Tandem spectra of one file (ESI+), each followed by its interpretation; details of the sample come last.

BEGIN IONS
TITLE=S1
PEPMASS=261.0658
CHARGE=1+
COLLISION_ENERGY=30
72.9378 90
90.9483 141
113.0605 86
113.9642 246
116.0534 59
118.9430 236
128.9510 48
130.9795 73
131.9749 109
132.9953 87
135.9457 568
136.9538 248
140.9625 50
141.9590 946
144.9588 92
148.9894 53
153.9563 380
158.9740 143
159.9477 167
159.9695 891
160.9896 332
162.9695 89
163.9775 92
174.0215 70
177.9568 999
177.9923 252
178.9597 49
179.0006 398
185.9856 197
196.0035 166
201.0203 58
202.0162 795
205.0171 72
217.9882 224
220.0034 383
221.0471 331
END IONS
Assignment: Reads as iron adduct ion (FeC9H19NO4+). RT = 53.7 min

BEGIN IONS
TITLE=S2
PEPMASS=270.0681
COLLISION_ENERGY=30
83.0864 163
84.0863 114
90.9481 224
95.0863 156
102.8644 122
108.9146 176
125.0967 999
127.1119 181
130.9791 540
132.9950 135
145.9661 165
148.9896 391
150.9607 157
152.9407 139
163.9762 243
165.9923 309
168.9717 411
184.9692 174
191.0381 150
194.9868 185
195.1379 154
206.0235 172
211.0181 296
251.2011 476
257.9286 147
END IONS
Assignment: Reads as iron adduct ion (FeC9H23O3Cl+). RT = 53.7 min

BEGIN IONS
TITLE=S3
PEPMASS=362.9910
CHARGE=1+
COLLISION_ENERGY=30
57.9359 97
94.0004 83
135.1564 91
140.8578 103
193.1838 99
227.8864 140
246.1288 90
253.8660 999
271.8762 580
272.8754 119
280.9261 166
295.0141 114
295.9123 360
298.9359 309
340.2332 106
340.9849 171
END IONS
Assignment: Reads as inorganic or metal-containing ion. RT = 53.5 min

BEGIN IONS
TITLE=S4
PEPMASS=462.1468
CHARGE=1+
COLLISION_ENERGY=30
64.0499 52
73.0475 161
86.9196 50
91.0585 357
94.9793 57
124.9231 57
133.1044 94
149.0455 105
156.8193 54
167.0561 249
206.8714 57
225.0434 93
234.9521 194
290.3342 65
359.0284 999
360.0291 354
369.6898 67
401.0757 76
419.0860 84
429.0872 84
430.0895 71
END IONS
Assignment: Reads as siloxane background ion. RT = 53.6 min

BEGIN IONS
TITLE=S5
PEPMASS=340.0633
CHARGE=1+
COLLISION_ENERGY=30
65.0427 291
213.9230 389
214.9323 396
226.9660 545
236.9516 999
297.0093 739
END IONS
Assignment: Reads as inorganic or metal-containing ion. RT = 53.5 min

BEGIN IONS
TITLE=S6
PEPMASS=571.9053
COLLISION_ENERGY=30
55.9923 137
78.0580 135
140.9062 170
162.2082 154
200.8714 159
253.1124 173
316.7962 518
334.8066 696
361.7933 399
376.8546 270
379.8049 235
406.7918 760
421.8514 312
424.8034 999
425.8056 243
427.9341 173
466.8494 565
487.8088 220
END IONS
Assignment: Reads as inorganic or metal-containing ion. RT = 53.6 min

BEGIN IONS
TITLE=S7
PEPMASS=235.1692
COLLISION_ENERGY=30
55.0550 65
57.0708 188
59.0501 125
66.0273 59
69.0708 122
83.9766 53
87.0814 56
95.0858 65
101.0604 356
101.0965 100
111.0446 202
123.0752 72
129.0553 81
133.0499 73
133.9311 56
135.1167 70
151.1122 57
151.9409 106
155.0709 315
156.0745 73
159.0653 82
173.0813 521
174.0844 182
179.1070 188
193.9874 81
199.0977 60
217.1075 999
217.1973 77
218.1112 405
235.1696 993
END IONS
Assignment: Best ion formula, uncertain: C15H23O2+. This spectrum alone may not be enough to confirm it. Much of the strong signal is not assigned to this ion. RT = 53.4 min

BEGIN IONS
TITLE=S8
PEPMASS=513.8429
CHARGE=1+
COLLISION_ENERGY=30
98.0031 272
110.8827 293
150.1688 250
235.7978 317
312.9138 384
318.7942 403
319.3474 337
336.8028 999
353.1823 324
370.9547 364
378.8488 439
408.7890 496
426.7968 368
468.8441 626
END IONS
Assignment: Reads as inorganic or metal-containing ion. RT = 53.9 min

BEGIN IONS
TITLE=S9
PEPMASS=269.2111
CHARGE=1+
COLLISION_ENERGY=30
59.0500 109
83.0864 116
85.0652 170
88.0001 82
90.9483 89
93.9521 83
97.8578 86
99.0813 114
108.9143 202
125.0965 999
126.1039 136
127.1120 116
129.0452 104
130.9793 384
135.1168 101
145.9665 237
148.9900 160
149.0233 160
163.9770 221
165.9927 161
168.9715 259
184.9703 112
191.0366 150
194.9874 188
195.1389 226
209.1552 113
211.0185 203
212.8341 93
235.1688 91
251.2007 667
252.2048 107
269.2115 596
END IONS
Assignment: Tentatively 2,2,4-Trimethyl-1,3-pentadienol diisobutyrate, CC(C)C(=O)OCC(C)(C)C(OC(=O)C(C)C)C(C)C (C16H30O4, [M+H-H2O]+). This ion alone may not settle the call. RT = 53.5 min.
Assigned peaks: 269.2115 C16H29O3+ precursor | 251.2007 C16H27O2+ loss of H2O | 209.1552 C13H21O2+ loss of C3H8O | 195.1389 C12H19O2+ loss of C4H10O | 135.1168 C10H15+ | 127.1120 C8H15O+ | 125.0965 C8H13O+ | 99.0813 C6H11O+ | 85.0652 C5H9O+ | 83.0864 C6H11+ | 59.0500 C3H7O+

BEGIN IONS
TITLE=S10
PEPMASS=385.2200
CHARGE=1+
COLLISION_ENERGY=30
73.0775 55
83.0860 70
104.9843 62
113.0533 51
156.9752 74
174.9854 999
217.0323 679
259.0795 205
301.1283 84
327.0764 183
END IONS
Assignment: Formula candidates: C18H34NaO7+, score 0.32. RT = 54.0 min

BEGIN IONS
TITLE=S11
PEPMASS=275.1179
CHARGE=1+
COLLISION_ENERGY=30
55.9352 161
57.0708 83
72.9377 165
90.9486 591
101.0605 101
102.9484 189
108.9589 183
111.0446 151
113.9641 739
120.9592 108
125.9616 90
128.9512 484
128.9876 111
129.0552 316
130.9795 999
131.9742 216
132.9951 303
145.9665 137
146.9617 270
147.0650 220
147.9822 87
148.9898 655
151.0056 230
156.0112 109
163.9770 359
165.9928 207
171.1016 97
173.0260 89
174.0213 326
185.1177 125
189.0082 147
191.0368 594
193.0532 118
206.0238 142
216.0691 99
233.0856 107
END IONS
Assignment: Reads as iron adduct ion (FeC11H25NO3+). RT = 53.8 min

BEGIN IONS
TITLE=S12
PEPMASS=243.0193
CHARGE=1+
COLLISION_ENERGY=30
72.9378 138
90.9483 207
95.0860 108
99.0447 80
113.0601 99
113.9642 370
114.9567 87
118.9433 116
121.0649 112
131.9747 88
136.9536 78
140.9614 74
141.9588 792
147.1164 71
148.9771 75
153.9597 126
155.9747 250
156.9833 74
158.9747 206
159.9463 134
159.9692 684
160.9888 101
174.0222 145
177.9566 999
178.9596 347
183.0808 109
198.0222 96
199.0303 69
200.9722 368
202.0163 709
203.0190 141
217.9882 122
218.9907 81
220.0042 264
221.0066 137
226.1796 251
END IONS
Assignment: Reads as inorganic or metal-containing ion. RT = 53.6 min

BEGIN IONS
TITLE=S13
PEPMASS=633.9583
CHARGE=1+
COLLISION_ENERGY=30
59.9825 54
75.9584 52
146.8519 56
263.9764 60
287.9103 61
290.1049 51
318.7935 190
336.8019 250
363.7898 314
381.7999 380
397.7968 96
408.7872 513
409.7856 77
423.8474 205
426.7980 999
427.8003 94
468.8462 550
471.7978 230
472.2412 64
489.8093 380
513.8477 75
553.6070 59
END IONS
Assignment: Reads as inorganic or metal-containing ion. RT = 53.6 min

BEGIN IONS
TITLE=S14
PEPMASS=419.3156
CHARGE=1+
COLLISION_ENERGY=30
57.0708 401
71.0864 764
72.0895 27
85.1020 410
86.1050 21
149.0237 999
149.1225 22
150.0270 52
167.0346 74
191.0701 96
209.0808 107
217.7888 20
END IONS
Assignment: Likely formula C26H42O4 ([M+H]+, ion C26H43O4+). Class: Benzene and substituted derivatives. RT = 54.0 min.
Assigned peaks: 209.0808 C11H13O4+ | 191.0701 C11H11O3+ | 167.0346 C8H7O4+ | 149.0237 C8H5O3+ | 85.1020 C6H13+ | 71.0864 C5H11+ | 57.0708 C4H9+
Chance of each structure for C26H42O4 [M+H]+: Diisononyl phthalate, CC(C)CCCCCCOC(=O)c1ccccc1C(=O)OCCCCCCC(C)C, p=0.30 | Bis(3,5,5-trimethylhexyl) phthalate, CC(CCOC(=O)c1ccccc1C(=O)OCCC(C)CC(C)(C)C)CC(C)(C)C, p=0.05 | bis(2,4-dimethylheptyl) benzene-1,2-dicarboxylate, CCCC(C)CC(C)COC(=O)c1ccccc1C(=O)OCC(C)CC(C)CCC, p=0.03 | none of these, p=0.62

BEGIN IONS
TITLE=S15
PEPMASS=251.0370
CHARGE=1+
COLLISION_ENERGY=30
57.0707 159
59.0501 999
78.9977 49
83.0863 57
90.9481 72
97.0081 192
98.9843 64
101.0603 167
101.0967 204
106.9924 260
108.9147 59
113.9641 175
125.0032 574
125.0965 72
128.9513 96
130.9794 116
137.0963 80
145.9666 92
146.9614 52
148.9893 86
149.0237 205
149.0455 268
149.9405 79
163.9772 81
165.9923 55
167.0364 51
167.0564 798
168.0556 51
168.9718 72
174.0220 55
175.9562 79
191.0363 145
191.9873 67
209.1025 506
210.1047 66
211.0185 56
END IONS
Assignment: No annotation. The spectrum may be mixed. RT = 53.7 min

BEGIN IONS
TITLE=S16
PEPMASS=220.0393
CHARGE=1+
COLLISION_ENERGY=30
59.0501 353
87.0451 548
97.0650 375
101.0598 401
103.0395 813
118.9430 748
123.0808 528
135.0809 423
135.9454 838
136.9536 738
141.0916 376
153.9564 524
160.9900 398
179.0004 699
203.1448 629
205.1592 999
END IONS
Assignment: Reads as iron adduct ion (FeC7H16O4+). RT = 54.0 min

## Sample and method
Species named by the depositors: Reticulitermes speratus
Acquired on: Q Exactive
Sample: isolate: WMC_MT548; tissue: Worker midgut content; organism: Reticulitermes speratus
Repository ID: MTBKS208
